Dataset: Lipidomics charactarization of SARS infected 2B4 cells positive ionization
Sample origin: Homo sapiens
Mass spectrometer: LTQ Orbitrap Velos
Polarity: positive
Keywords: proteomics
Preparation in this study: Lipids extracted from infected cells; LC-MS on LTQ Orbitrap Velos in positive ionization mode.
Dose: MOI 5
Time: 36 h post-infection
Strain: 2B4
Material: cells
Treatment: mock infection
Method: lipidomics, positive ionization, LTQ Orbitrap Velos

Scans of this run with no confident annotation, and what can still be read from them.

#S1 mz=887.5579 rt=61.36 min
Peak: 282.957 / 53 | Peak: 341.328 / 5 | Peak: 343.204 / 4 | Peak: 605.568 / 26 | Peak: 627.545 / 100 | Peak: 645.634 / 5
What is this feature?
Tentatively the lipid PI 38:4 (C47H83O13P, [M+H]+). A better scan would help confirm this. (p = 0.64)

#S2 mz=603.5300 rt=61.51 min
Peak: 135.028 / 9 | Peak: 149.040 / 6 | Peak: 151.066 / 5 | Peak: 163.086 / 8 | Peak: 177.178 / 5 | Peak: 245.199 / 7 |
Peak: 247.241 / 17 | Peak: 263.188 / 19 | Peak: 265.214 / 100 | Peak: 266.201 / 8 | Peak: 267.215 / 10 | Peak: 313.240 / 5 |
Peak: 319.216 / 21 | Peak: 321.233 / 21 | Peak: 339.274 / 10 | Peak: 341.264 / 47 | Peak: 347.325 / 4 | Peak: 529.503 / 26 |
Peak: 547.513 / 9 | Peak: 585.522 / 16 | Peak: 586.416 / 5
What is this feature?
Precursor loses H2O to 585.522. Ion formula probably C39H71O4+. A better scan would help confirm this.

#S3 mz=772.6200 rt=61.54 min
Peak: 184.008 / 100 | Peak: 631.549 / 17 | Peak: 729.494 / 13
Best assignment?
Ion formula probably C44H87NO7P+. A better scan would help confirm this.

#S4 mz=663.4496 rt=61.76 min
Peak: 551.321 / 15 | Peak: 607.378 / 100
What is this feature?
The ion is C42H64O4P+. A better scan would help confirm this. Much of the strong signal is not assigned to this ion.

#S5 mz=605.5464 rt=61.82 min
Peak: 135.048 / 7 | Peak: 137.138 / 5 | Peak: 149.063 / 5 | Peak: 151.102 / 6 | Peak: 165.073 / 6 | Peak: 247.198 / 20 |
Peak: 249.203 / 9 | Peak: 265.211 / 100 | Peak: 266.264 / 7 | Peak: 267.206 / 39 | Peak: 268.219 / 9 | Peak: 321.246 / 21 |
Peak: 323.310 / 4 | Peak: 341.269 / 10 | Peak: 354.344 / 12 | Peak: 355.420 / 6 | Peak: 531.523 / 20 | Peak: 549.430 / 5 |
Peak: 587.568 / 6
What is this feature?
Ion formula probably C39H73O4+. A better scan would help confirm this.

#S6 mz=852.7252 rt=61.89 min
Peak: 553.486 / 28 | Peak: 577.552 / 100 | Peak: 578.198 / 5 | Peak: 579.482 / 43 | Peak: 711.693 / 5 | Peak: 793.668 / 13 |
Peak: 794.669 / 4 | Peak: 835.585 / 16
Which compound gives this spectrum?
Ion formula probably C51H98NO8+.

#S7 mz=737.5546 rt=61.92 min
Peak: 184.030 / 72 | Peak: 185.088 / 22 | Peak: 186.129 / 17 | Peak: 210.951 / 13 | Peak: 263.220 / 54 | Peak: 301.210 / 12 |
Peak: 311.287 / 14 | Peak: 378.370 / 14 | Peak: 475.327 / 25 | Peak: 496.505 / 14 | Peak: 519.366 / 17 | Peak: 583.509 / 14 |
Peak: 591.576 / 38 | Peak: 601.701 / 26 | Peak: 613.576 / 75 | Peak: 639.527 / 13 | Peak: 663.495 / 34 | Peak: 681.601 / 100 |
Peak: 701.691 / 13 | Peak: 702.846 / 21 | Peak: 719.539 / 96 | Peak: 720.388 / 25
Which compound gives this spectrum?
Ion formula probably C42H78N2O6P+. A better scan would help confirm this.

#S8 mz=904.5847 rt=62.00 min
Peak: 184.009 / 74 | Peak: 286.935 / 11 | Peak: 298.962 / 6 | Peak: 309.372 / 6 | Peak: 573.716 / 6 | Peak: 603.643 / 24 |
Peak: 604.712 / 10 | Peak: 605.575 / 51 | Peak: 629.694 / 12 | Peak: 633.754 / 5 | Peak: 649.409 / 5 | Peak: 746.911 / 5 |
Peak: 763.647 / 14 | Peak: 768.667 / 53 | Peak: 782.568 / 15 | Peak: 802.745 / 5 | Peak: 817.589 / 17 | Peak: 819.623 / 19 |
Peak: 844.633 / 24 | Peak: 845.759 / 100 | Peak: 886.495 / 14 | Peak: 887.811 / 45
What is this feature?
Ion formula probably C47H87NO13P+.

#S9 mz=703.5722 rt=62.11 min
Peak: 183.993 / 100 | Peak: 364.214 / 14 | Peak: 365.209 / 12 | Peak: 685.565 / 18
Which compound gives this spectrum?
Precursor loses H2O to 685.565. Ranked ion formulas (unconfirmed): C39H80N2O6P+ 0.74. Top candidate: [M+H]+ of C39H79N2O6P.

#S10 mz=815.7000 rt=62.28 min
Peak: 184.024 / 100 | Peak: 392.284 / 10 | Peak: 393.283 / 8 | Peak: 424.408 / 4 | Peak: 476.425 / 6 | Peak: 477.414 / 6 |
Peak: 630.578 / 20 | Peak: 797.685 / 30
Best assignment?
Ion formula probably C47H96N2O6P+. A better scan would help confirm this.

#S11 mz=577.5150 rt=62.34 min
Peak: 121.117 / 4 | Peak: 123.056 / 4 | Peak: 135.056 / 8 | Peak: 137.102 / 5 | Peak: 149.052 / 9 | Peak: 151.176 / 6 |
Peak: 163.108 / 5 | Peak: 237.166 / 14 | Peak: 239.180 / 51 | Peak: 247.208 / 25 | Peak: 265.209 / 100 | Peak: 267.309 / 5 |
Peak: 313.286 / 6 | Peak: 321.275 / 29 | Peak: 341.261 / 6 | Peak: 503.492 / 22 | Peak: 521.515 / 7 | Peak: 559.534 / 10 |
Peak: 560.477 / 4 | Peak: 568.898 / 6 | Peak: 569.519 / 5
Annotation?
Ion formula probably C37H69O4+.

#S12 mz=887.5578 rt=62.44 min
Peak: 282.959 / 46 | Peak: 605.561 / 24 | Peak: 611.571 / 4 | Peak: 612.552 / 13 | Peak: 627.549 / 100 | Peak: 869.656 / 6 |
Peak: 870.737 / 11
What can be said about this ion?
Tentatively the lipid PI 38:4 (C47H83O13P, [M+H]+). A better scan would help confirm this. (p = 0.69)

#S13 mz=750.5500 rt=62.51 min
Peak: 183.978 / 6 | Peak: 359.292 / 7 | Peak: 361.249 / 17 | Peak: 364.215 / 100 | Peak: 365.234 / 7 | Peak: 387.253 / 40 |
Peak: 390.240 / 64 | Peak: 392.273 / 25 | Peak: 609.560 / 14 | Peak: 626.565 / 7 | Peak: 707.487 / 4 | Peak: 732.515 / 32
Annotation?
Ranked ion formulas (unconfirmed): C43H76NO9+ 0.26.

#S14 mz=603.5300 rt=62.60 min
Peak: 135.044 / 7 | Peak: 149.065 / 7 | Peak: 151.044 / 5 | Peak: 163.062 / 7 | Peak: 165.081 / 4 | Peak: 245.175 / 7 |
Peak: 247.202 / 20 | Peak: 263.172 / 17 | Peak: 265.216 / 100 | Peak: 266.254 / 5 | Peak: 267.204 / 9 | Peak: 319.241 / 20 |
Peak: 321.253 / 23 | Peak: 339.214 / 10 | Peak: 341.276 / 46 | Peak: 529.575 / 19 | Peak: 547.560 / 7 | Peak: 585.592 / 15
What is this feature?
Ion formula probably C39H71O4+.

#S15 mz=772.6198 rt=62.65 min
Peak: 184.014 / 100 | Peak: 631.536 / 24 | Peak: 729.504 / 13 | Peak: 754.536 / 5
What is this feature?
Tentatively the lipid PC O-36:2 (C44H86NO7P, [M+H]+). A better scan would help confirm this. (p = 0.57)

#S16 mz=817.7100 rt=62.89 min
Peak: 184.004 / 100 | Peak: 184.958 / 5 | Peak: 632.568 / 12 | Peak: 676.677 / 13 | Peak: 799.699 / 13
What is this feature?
Precursor loses H2O to 799.699. The ion is C47H98N2O6P+. A better scan would help confirm this.

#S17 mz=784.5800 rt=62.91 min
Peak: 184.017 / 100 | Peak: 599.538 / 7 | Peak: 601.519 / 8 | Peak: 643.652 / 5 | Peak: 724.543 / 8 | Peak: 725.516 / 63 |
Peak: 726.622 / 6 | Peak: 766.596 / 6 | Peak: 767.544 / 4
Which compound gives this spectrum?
Ion formula probably C44H83NO8P+. A better scan would help confirm this.

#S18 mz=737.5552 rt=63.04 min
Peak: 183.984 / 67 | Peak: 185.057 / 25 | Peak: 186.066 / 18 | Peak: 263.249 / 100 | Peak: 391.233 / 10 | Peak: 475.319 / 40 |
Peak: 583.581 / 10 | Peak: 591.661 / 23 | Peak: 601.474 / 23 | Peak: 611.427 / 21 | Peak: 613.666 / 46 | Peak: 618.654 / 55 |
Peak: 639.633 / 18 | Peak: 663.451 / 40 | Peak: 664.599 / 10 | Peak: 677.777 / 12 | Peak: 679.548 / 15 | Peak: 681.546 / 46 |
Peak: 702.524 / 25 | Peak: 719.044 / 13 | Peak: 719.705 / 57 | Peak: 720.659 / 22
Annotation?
Ion formula probably C42H78N2O6P+. A better scan would help confirm this.

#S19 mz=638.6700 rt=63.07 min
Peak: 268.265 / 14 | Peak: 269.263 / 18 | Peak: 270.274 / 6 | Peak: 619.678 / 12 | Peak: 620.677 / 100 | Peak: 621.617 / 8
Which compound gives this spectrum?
Reads as inorganic or metal-containing ion. A better scan would help confirm this. (p = 0.78)

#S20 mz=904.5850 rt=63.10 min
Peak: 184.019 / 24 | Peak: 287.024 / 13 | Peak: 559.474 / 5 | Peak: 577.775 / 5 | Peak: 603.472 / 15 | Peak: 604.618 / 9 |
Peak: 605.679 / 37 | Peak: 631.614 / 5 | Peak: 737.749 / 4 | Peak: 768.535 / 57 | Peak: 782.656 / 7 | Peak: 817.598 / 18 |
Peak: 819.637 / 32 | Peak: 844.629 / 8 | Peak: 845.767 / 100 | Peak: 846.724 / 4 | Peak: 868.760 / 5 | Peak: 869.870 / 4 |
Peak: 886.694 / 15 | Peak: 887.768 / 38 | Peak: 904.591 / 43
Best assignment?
Ion formula probably C47H87NO13P+. Much of the strong signal is not assigned to this ion.

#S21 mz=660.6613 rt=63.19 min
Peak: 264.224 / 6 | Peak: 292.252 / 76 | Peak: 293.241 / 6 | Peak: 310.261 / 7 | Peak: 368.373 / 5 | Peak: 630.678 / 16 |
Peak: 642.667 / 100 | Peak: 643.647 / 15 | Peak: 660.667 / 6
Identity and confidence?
The ion is C44H86NO2+. A better scan would help confirm this. Much of the strong signal is not assigned to this ion.

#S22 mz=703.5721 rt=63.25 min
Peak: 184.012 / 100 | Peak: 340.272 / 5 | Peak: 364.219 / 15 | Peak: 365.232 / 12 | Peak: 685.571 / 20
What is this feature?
Ranked ion formulas (unconfirmed): C39H80N2O6P+ 0.16.
